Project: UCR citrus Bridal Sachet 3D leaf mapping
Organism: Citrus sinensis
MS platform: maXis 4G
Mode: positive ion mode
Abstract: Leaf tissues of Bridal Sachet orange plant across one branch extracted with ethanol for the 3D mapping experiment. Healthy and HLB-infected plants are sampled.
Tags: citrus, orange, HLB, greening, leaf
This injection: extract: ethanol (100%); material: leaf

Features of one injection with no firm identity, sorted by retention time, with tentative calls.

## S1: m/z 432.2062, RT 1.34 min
87.0471/4, 103.0382/7 = C4H7O3+, 121.0842/8 = C5H13O3+, 127.0734/2
131.0724/7, 133.0861/9 = C6H13O3+, 145.0461/3, 164.0703/3
177.0601/2, 189.1256/2, 207.1215/11 = C9H19O5+, 235.1180/10 = C10H19O6+ loss of C6H15NO6
253.1281/100 = C10H21O7+ loss of C6H13NO5, 254.1379/11 = C13H20NO4+ loss of C3H14O8, 275.1101/3, 284.0588/2
430.2411/2, 432.2055/26 = C16H34NO12+ precursor
-> Ion C16H34NO12+, likely [M+NH4]+ of C16H30O12; structure open. (p = 0.84)

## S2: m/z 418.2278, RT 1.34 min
87.0442/4 = C4H7O2+, 89.0567/7, 133.0629/5 = C9H9O+, 133.0871/15
151.0782/4, 163.0364/4, 169.1204/5 = C10H17O2+, 186.0520/4
211.0665/4, 237.0794/6, 239.0646/6, 239.1472/100 = C10H23O6+ loss of C6H13NO5
240.1523/16, 283.1100/5, 389.6733/5, 400.1490/5
401.1976/5 = C16H33O11+ loss of NH3, 418.2310/16 = C16H36NO11+ precursor
-> Ion C16H36NO11+, likely [M+NH4]+ of C16H32O11; structure open. Class: Organooxygen compounds. A better scan would help confirm this. (p = 0.92).
Possible structures for C16H32O11 [M+NH4]+ (probability): OCCOCCOCCOCCOCCOC1OC(CO)C(O)C(O)C1O (in silico) 0.18; none of these 0.82

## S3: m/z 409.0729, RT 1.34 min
85.0278/9 = C4H5O2+, 105.0292/6 = C5H6NaO+, 127.0354/6 = C4H8NaO3+, 145.0260/12 = C7H6NaO2+
162.0511/8, 167.0912/6, 177.0523/56, 179.0680/7
189.0202/7, 199.0355/19 = C10H8NaO3+, 233.0260/21 = C6H10NaO8+ loss of C10H8O3, 244.9861/7
245.1003/19, 305.1548/8, 340.9941/7, 351.0736/6
407.1496/15, 409.0744/100 = C16H18NaO11+ precursor
-> Likely O-Feruloylgalactaric acid, COc1cc(C=CC(=O)OC(C(=O)O)C(O)C(O)C(O)C(=O)O)ccc1O (C16H18O11, [M+Na]+). Class: Organooxygen compounds. A better scan would help confirm this. (p = 0.80).
Possible structures for C16H18O11 [M+Na]+ (probability): O-Feruloylgalactaric acid, COc1cc(C=CC(=O)OC(C(=O)O)C(O)C(O)C(O)C(=O)O)ccc1O 0.80; none of these 0.20

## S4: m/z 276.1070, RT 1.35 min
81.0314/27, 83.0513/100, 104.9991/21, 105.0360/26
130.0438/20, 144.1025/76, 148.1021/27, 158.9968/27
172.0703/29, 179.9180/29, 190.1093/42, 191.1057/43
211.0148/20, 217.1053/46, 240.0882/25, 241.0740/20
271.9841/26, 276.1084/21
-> Ion formula probably C11H18NO7+. A better scan would help confirm this.

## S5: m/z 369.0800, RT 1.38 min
83.0850/16 = C6H11+, 91.0533/8 = C7H7+, 119.0499/8 = C8H7O+, 127.0386/13 = C6H7O3+
145.0255/10, 147.0420/10 = C9H7O2+, 149.0185/8, 169.1181/10
177.0549/100 = C10H9O3+ loss of C6H8O7, 178.0614/9, 193.1210/9, 197.0167/13
221.1299/8, 253.1100/10, 275.0930/9, 282.0945/8
367.1293/12, 369.0779/22 = C16H17O10+ precursor
-> Ion formula probably C16H17O10+. A better scan would help confirm this. (p = 0.80)

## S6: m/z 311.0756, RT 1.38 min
83.0489/35 = C5H7O+, 91.0547/100 = C7H7+, 92.0570/18, 101.0220/24 = C4H5O3+
105.0319/27 = C7H5O+, 129.0141/13, 131.0933/11, 137.0577/13 = C8H9O2+ loss of C6H6O6
158.0163/17, 176.0351/14, 177.0587/14, 207.0669/12
215.0687/11 = C13H11O3+ loss of CH4O5, 229.0642/12, 231.0979/15, 272.1288/11
275.0853/16, 311.0710/22
-> Ion formula probably C14H15O8+. A better scan would help confirm this. (p = 0.81)

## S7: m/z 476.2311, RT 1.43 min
87.0440/6 = C4H7O2+, 89.0601/12 = C4H9O2+, 103.0383/14 = C4H7O3+, 131.0674/8
133.0833/9, 163.0952/12 = C7H15O4+, 191.0890/7 = C8H15O5+, 230.0346/6
240.1191/6, 266.0483/7, 279.1481/6, 285.1313/6
297.0895/8, 297.1545/100 = C12H25O8+ loss of C6H13NO5, 298.1565/10, 319.1337/18
415.0695/6, 476.2352/19 = C18H38NO13+ precursor
-> Ion formula probably C18H38NO13+. A better scan would help confirm this. (p = 0.70)

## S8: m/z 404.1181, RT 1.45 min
99.0423/3, 107.0462/4, 120.0751/3, 128.0452/3
145.0267/23 = C9H5O2+, 146.0320/3, 146.0524/4, 155.0333/3
162.0219/5, 174.0949/5, 177.0548/100 = C10H9O3+ feruloyl acylium, 178.0540/10
205.0446/3, 216.0660/3, 251.0293/4, 259.1148/14 = C12H19O6+ loss of C4H3NO5
270.0154/4, 312.1011/3
-> Likely O-Feruloylgalactaric acid, COc1cc(C=CC(=O)OC(C(=O)O)C(O)C(O)C(O)C(=O)O)ccc1O (C16H18O11, [M+NH4]+). (p = 0.77).
Possible structures for C16H18O11 [M+NH4]+ (probability): O-Feruloylgalactaric acid, COc1cc(C=CC(=O)OC(C(=O)O)C(O)C(O)C(O)C(=O)O)ccc1O 0.77; none of these 0.23

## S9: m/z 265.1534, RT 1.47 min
106.0362/6, 120.0812/9 = C8H10N+ loss of C6H11NO3, 134.0298/6, 145.0267/43 = C9H5O2+ loss of C5H16N2O
149.0573/6, 152.0531/7, 155.0939/6, 161.0978/5
163.0693/7, 177.0543/100 = C10H9O3+ feruloyl acylium, 178.0564/11, 187.1196/6
191.0886/7, 195.1206/6, 207.0689/5, 239.0604/8
248.0863/6, 265.1532/50 = C14H21N2O3+ precursor
-> Likely Feruloylputrescine, COc1cc(C=CC(=O)NCCCCN)ccc1O (C14H20N2O3, [M+H]+). A better scan would help confirm this. (p = 0.72).
Possible structures for C14H20N2O3 [M+H]+ (probability): Feruloylputrescine, COc1cc(C=CC(=O)NCCCCN)ccc1O 0.72; COc1ccc(C=CC(=O)NCCCCN)cc1O 0.06; none of these 0.22

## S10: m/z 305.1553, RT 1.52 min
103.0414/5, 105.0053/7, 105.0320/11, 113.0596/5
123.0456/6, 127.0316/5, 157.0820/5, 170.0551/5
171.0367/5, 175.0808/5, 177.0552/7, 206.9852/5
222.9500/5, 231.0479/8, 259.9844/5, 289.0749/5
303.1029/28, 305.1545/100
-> Ion formula probably C12H26NaO7+. This ion alone may not settle the call.

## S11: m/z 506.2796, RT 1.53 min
89.0590/10 = C4H9O2+, 127.0379/6 = C6H7O3+, 133.0853/38 = C6H13O3+, 134.0954/5
147.0457/6, 154.0590/6, 177.0566/14, 229.7470/6
238.0406/8, 239.1467/9 = C10H23O6+, 256.0918/8, 295.0597/6
327.1514/8, 327.2008/100 = C14H31O8+ loss of C6H13NO5, 328.2050/16, 474.0174/6
503.2333/6, 506.2781/43 = C20H44NO13+ precursor
-> Ion C20H44NO13+, likely [M+NH4]+ of C20H40O13; structure open. Class: Organooxygen compounds. A better scan would help confirm this. (p = 0.87).
Possible structures for C20H40O13 [M+NH4]+ (probability): OCCOCCOCCOCCOCCOCCOCCOC1OC(CO)C(O)C(O)C1O (in silico) 0.16; none of these 0.84

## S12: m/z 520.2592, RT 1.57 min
87.0419/6, 89.0581/12 = C4H9O2+, 103.0389/11 = C4H7O3+, 133.0853/19 = C6H13O3+
145.0485/4 = C6H9O4+, 147.0642/8 = C6H11O4+, 177.0530/4 = C10H9O3+, 207.0672/11
218.1491/4, 296.1784/4, 305.1633/7, 313.1891/5
341.1787/100 = C14H29O9+ loss of C6H13NO5, 342.1835/22, 343.1785/7, 363.1622/19
503.3336/5, 520.2608/57 = C20H42NO14+ precursor
-> Ion formula probably C20H42NO14+. (p = 0.74).
Possible structures for C20H38O14 [M+NH4]+ (probability): O=C(O)COCCOCCOCCOCCOCCOCCOC1OC(CO)C(O)C(O)C1O (in silico) 0.16; none of these 0.84

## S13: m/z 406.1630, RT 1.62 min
130.0486/5 = C5H8NO3+, 145.0266/6 = C9H5O2+, 145.0484/4 = C6H9O4+, 156.0796/6 = C11H10N+
162.0220/8, 174.0939/13, 177.0540/56 = C10H9O3+, 178.0549/4
179.0484/13 = C13H7O+, 199.0356/4, 216.0686/8, 233.0248/6
259.1098/100 = C19H15O+ loss of C5H9NO4, 260.1108/16, 277.1211/13 = C19H17O2+ loss of C5H7NO3, 313.1234/9 = C22H17O2+ loss of C2H7NO3
331.1329/20 = C22H19O3+ loss of C2H5NO2, 406.1626/71 = C24H24NO5+ precursor
-> Ion formula probably C24H24NO5+. A better scan would help confirm this. (p = 0.82)

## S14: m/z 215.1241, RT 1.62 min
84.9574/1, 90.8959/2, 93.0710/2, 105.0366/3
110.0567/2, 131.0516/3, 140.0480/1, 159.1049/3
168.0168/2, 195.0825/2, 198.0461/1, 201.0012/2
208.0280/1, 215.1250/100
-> Composition C9H20NaO4+; not identified further. This ion alone may not settle the call.

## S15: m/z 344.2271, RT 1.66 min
89.0567/20, 91.0750/4 = C4H11O2+ (piece *CCOCCO), 119.0489/4 = C8H7O+, 129.0185/3
133.0847/32 = C6H13O3+ (piece *CCOCCOCCO), 134.0949/5, 142.0826/4, 143.0133/3
177.1138/13, 196.1261/3, 223.0646/3, 239.1412/4
255.1259/4, 283.1648/5, 311.0751/9, 327.2013/100 = C14H31O8+ loss of NH3
328.2023/18, 344.2281/17 = C14H34NO8+ precursor
-> Likely heptaethylene glycol, OCCOCCOCCOCCOCCOCCOCCO (C14H30O8, [M+NH4]+). (p = 0.89).
Possible structures for C14H30O8 [M+NH4]+ (probability): heptaethylene glycol, OCCOCCOCCOCCOCCOCCOCCO 0.89; none of these 0.11

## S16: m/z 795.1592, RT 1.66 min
145.0272/17 = C9H5O2+, 174.0956/8, 177.0556/61 = C10H9O3+ feruloyl acylium, 178.0547/28
199.0354/20 = C10H8NaO3+, 208.0889/8, 210.1113/7, 233.0261/21
259.1115/45 = C19H15O+, 260.1012/7, 406.1629/66, 407.1689/12
408.1599/8, 409.0739/100, 409.1880/7, 410.0740/27
411.0794/7, 422.0897/7
-> Likely O-Feruloylgalactaric acid, COc1cc(C=CC(=O)OC(C(=O)O)C(O)C(O)C(O)C(=O)O)ccc1O (C16H18O11, [2M+Na]+). Class: Organooxygen compounds. This ion alone may not settle the call. (p = 0.78)

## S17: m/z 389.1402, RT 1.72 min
89.0573/5, 95.0837/5 = C7H11+, 115.0293/5, 133.0996/8 = C10H13+
143.1023/5, 145.0249/18, 146.0320/5, 149.0568/5
177.0529/100 = C10H9O3+, 178.0581/11, 181.1187/6, 207.0571/5
225.1502/8, 303.1025/18 = C20H15O3+ loss of C4H6O2, 371.2341/11, 387.1384/7
387.1934/6, 389.1407/18
-> Ion formula probably C24H21O5+. This ion alone may not settle the call. (p = 0.54)

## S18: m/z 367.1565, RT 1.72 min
85.0265/28, 101.0586/14 = C5H9O2+, 109.0212/13, 123.1174/12 = C9H15+
145.0484/69 = C6H9O4+, 163.0588/15 = C6H11O5+, 168.0663/13, 169.1204/18 = C10H17O2+ loss of C5H10O8
171.1356/21, 177.0540/26 = C10H9O3+ loss of C5H18O7, 186.0867/13, 207.0646/15
231.0417/19, 245.0568/23, 245.1028/100 = C11H17O6+ loss of C4H10O4, 263.1273/45
305.1613/19 = C14H25O7+ loss of CH2O3, 309.1445/13
-> Ion C15H27O10+, likely [M+H]+ of C15H26O10; structure open. Class: Saccharolipids. A better scan would help confirm this. (p = 0.84)

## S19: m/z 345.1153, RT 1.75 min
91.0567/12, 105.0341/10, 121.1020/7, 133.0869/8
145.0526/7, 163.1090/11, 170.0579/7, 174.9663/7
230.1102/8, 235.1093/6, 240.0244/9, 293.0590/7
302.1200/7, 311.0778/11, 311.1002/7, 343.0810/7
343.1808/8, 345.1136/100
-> Ion formula probably C13H22NaO9+. This ion alone may not settle the call.

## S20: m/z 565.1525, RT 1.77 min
177.0867/17, 182.0566/15, 193.0521/18, 245.0304/56 = C9H9O8+
250.0772/15, 291.0321/75 = C10H11O10+, 292.0301/20, 309.1215/16
313.0705/51 = C17H13O6+, 314.0787/15, 325.0985/24, 337.0707/23 = C19H13O6+
380.9709/15, 415.1001/18 = C21H19O9+ loss of C5H10O5, 415.1955/17, 428.1694/15
433.1123/100 = C21H21O10+ loss of C5H8O4, 565.1564/80 = C26H29O14+ precursor
-> Ion formula probably C26H29O14+. (p = 0.58)

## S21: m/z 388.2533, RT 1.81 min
89.0599/13 = C4H9O2+ (piece *CCOCCO), 95.0870/4, 133.0843/24 = C6H13O3+ (piece *CCOCCOCCO), 137.0601/4
142.9425/4, 145.0270/5 = C9H5O2+, 149.0526/6, 149.0976/4
177.0540/18 = C10H9O3+, 177.1107/18 = C8H17O4+ (piece *CCOCCOCCOCCO), 207.1379/17 = C13H19O2+ loss of C3H19NO7, 225.1450/8
239.1428/4, 343.1210/4, 371.2248/100 = C16H35O9+ loss of NH3, 372.2231/20 = C15H34NO9+ loss of CH4
373.2275/6, 388.2539/18 = C16H38NO9+ precursor
-> Likely Octaethylene glycol, OCCOCCOCCOCCOCCOCCOCCOCCO (C16H34O9, [M+NH4]+). Class: Organooxygen compounds. A better scan would help confirm this. (p = 0.85).
Possible structures for C16H34O9 [M+NH4]+ (probability): Octaethylene glycol, OCCOCCOCCOCCOCCOCCOCCOCCO 0.85; none of these 0.15

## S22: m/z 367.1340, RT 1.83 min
107.0464/3 = C5H8NaO+, 147.0428/6 = C9H7O2+, 177.1306/3, 178.0655/5
186.1326/3, 189.0175/4, 203.0825/7, 207.1335/6 = C11H20NaO2+ loss of C5H4O6
227.0887/4, 257.0450/5, 263.1233/26 = C13H20NaO4+ loss of C3H4O4, 264.1293/8
266.0829/5, 316.2676/4, 317.0609/4, 331.1755/3
334.0523/6, 367.1356/100
-> Ion formula probably C16H24NaO8+. A better scan would help confirm this. (p = 0.73)

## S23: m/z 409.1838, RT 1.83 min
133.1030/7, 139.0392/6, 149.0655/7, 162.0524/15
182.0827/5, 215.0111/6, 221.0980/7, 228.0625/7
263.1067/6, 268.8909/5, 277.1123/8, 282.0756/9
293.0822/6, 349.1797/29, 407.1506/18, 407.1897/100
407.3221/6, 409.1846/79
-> Ion formula probably C16H34KO9+. This ion alone may not settle the call. Some main peaks are unassigned, so the spectrum may be mixed.

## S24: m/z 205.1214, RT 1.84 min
93.0712/16, 103.0150/8, 105.0736/10, 115.0527/24 = C9H7+ loss of C4H10O2
119.0851/45 = C9H11+ loss of C4H6O2, 129.0685/13 = C10H9+ loss of C3H8O2, 131.0826/15, 144.0977/10
145.0654/19 = C10H9O+ loss of C3H8O, 145.1047/8, 149.0197/16, 159.1161/94 = C12H15+ loss of CH2O2
160.1182/23, 161.1338/19, 177.1162/9, 181.0660/8
187.1077/13, 205.1205/100 = C13H17O2+ precursor
-> Ion formula probably C13H17O2+. (p = 0.90)

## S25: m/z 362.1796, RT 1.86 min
95.0871/19, 123.1153/18 = C9H15+, 125.0590/19 = C7H9O2+, 149.0578/37 = C9H9O2+
150.0880/15, 153.0501/11, 159.1170/24 = C12H15+, 163.0767/14
167.0716/39, 187.1091/28, 195.1372/14 = C12H19O2+ loss of C4H9NO6, 205.1216/92 = C13H17O2+ loss of C3H11NO6
223.1346/91, 229.0685/25 = C10H13O6+ loss of C6H15NO2, 262.0211/11, 309.1352/29
344.1474/100, 345.1508/12
-> Composition C16H28NO8+; not identified further. A better scan would help confirm this. (p = 0.91)
